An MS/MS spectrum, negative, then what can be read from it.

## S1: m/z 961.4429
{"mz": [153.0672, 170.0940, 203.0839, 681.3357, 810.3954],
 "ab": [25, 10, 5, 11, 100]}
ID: Low-mass fragments fit 170.0940 C7H12N3O2-, 153.0672 C7H9N2O2-. Formula: undetermined. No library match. Energy setting: 27.5.

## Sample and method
Source given for the study: Leonurus japonicus
MS platform: Q Exactive
Project: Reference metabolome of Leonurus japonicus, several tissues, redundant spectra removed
